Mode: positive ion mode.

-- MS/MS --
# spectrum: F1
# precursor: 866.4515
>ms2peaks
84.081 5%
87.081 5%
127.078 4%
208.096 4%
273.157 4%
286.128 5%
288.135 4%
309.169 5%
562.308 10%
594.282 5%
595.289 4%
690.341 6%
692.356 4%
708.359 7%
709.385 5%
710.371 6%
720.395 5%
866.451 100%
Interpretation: Losses from the precursor: C6H10O4 to 720.395. Fragments with one fitting formula: 84.081 C5H10N+. tR 5.2 min.

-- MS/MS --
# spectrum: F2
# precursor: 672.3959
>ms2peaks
95.050 20% [C6H7O+]
101.025 7%
113.061 100% [C6H9O2+]
114.057 8%
126.092 2%
129.057 6%
160.098 6% [C7H14NO3+]
226.112 7%
272.152 54% [C13H22NO5+]
273.153 10%
Interpretation: Tentative composition C34H58NO12+. Confidence 0.50. tR 5.3 min.

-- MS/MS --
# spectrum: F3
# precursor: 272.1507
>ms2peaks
95.048 35%
101.024 13% [C4H5O3+]
113.060 100% [C6H9O2+]
114.058 28%
121.099 8%
123.081 14% [C8H11O+]
123.122 14%
140.111 8%
150.981 8%
151.116 12%
160.101 8%
166.914 8%
187.055 9%
225.225 10%
226.107 20%
249.076 9%
255.995 9%
268.038 11%
Interpretation: Tentative composition C13H22NO5+. Confidence 0.88. tR 5.3 min.

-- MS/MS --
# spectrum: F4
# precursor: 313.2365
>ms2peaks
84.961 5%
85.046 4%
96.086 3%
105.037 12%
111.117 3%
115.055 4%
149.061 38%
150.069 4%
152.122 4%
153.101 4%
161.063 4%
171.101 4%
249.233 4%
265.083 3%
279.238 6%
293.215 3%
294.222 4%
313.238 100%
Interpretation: Fragments with one fitting formula: 111.117 C8H15+. tR 5.3 min.

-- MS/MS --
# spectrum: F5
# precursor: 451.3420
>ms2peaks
84.991 9%
119.086 18% [C9H11+]
129.070 12% [C10H9+]
133.103 13%
134.106 9%
143.085 23%
147.120 11%
159.118 20% [C12H15+]
195.122 9%
197.010 10%
209.071 14%
213.162 17%
215.176 10%
227.142 18%
241.202 9%
397.312 100% [C27H41O2+ (loss of 3 H2O)]
415.323 22% [C27H43O3+ (loss of 2 H2O)]
426.149 11%
Interpretation: Tentative composition C27H47O5+. Confidence 0.55. tR 5.4 min.

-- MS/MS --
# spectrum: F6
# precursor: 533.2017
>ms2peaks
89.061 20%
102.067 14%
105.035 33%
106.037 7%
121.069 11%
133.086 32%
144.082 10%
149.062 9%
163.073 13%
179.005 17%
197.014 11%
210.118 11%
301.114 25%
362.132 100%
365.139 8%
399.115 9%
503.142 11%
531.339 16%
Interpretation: Fragments with one fitting formula: 144.082 C10H10N+, 89.061 C4H9O2+. tR 5.6 min.

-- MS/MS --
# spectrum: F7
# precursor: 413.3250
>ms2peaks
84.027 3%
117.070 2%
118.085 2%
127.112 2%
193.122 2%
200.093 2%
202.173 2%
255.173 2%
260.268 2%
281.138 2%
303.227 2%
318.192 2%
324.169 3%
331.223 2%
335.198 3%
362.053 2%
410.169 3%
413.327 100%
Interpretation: Tentative composition C22H46NaO5+. This ion alone may not settle the call. tR 6.5 min.

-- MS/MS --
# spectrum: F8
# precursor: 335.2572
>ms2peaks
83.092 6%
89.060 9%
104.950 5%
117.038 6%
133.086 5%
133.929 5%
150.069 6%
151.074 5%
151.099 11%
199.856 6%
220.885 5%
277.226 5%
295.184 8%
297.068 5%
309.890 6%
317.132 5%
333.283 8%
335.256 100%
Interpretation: Tentative composition C19H36NaO3+. This ion alone may not settle the call. tR 6.6 min.

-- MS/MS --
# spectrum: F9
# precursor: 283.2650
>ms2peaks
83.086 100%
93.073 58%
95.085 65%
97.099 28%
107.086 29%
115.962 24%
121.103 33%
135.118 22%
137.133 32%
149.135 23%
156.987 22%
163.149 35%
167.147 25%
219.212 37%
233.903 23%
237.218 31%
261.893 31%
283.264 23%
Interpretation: The ion is C18H35O2+. Some main peaks are unassigned, so the spectrum may be mixed. tR 6.6 min.

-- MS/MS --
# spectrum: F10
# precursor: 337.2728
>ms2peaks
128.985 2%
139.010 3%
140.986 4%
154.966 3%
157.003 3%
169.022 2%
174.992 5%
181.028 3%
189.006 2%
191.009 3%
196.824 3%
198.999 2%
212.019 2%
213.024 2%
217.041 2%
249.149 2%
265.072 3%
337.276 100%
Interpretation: The ion is C19H38NaO3+. This ion alone may not settle the call. tR 6.9 min.

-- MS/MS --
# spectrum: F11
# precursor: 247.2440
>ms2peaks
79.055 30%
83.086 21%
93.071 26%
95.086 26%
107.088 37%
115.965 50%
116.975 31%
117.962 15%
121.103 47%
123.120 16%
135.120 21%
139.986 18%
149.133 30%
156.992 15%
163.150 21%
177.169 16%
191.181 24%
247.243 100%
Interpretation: The ion is C18H31+. tR 7.0 min.

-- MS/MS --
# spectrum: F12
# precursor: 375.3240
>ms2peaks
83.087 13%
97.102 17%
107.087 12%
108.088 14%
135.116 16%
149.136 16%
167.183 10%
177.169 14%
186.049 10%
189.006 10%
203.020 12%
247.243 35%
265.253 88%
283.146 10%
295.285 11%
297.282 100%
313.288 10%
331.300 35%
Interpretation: Ranked ion formulas (unconfirmed): C20H43N2O4+ 0.52. Assuming C20H43N2O4+: assigned ions: 331.300 C18H39N2O3+, 313.288 C18H37N2O2+, 297.282 C19H37O2+, 265.253 C18H33O+, 247.243 C18H31+, 107.087 C8H11+, 97.102 C7H13+, 83.087 C6H11+. tR 7.0 min.

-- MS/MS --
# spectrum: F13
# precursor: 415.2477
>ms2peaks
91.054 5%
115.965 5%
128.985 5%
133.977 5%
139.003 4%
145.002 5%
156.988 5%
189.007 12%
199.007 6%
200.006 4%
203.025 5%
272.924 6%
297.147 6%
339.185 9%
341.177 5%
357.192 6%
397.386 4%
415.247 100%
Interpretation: Fragments with one fitting formula: 91.054 C7H7+. tR 7.4 min.

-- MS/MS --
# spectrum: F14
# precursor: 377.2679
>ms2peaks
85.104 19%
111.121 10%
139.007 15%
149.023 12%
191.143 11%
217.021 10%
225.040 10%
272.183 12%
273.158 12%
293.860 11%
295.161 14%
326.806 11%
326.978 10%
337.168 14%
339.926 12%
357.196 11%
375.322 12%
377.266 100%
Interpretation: Unassigned. tR 7.5 min.

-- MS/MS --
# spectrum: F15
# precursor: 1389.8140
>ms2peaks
126.055 8% [C6H8NO2+]
138.057 33% [C7H8NO2+]
168.066 28% [C8H10NO3+]
186.078 18% [C8H12NO4+]
204.088 85% [C8H14NO5+]
252.272 8% [C17H34N+]
264.267 39%
350.154 15% [C22H22O4+•]
366.140 30% [C14H24NO10+]
512.196 100% [C27H30NO9+]
513.197 15%
518.498 14% [C34H64NO2+]
536.503 24%
537.501 8%
698.561 11%
836.298 9%
860.600 9%
878.629 14% [C46H88NO14+]
Interpretation: Tentatively Fuc-GA1 t18:0/16:1, CCCCCCC=CCCCCCCCC(=O)NC(COC1OC(CO)C(OC2OC(CO)C(OC3OC(CO)C(O)C(OC4OC(CO)C(O)C(O)C4OC4OC(C)C(O)C(O)C4O)C3NC(C)=O)C(O)C2O)C(O)C1O)C(O)C(O)CCCCCCCCCCCCCC or a related isomer (C66H120N2O28, [M+H]+). Confidence 0.51. tR 7.6 min.
Ranked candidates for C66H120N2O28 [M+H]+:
- Fuc-GA1 t18:0/16:1, CCCCCCC=CCCCCCCCC(=O)NC(COC1OC(CO)C(OC2OC(CO)C(OC3OC(CO)C(O)C(OC4OC(CO)C(O)C(O)C4OC4OC(C)C(O)C(O)C4O)C3NC(C)=O)C(O)C2O)C(O)C1O)C(O)C(O)CCCCCCCCCCCCCC: 15%
- not listed: 85%

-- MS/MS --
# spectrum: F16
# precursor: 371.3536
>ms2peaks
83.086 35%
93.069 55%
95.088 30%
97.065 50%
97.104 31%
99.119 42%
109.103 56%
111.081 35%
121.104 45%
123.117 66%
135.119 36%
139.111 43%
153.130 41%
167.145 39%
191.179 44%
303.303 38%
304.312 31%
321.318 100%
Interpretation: The ion is C23H47O3+. This scan alone may not settle the call. tR 8.3 min.

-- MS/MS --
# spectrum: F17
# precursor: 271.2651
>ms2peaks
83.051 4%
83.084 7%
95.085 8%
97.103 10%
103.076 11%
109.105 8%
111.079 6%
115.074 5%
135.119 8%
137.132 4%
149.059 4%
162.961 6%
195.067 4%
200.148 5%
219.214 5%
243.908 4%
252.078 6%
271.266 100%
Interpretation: The ion is C17H35O2+. tR 8.3 min.

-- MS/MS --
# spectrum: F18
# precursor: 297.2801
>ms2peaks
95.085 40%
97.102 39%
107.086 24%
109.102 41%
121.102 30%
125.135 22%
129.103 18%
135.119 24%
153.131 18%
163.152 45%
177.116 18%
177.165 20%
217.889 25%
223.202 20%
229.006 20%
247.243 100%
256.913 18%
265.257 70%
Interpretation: Fragments with one fitting formula: 109.102 C8H13+, 97.102 C7H13+. tR 8.4 min.

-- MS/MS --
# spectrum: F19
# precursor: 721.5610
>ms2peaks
147.119 18% [C11H15+]
180.046 14%
181.105 15%
213.166 19% [C16H21+]
295.209 14% [C21H27O+]
313.278 93% [C19H37O3+]
319.239 17%
337.249 30%
506.140 14%
539.520 17% [C38H67O+]
556.528 63% [C38H68O2+•]
557.527 16%
558.550 19%
650.528 17% [C43H70O4+•]
667.530 100% [C43H71O5+ (loss of 3 H2O)]
668.545 31% [C43H72O5+•]
685.535 28%
686.538 15%
Interpretation: Tentative composition C43H77O8+. This scan alone may not settle the call. Confidence 0.65. tR 8.5 min.

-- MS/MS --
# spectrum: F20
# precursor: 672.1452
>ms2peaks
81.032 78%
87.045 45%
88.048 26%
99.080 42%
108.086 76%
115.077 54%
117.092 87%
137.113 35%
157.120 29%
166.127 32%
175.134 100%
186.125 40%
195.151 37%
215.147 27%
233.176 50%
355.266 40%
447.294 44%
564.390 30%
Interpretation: Fragments with one fitting formula: 115.077 C6H11O2+, 87.045 C4H7O2+. tR 8.6 min.

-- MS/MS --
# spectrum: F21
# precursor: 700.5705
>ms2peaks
135.115 8%
252.269 14% [C17H34N+]
264.270 100% [C18H34N+]
265.273 19%
282.282 16% [C18H36NO+]
502.499 17% [C34H64NO+]
503.500 7%
520.510 40% [C34H66NO2+]
521.512 23% [C38H65+]
663.651 7%
680.601 7%
680.655 34%
681.667 9%
682.566 37%
683.566 19%
697.414 32%
698.419 19%
698.664 17%
Interpretation: Tentative composition C40H79NO6P+. Confidence 0.79. tR 8.9 min.

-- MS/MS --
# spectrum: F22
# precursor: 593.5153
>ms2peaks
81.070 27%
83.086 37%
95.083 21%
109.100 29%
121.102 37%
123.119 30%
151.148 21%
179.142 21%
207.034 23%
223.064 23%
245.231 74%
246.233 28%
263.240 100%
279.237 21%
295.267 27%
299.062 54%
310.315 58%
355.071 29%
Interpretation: Tentative composition C37H69O5+. This scan alone may not settle the call. Some main peaks are unassigned, so the spectrum may be mixed. tR 9.6 min.

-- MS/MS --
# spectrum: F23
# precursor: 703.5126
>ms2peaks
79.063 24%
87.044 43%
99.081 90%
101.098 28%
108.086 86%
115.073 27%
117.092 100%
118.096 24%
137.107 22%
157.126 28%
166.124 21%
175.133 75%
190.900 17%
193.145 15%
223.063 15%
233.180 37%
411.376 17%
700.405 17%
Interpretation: Fragments with one fitting formula: 117.092 C6H13O2+, 101.098 C6H13O+, 87.044 C4H7O2+. tR 9.8 min.

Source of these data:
Species: Homo sapiens
Instrument: maXis
Clinical group: rotavirus vaccine responder
Extract: ethanol extraction
Material: stool
Recent antibiotic use: <1 week
Data set: CMI - UVA Fecal Metabolomics 10.11.2018
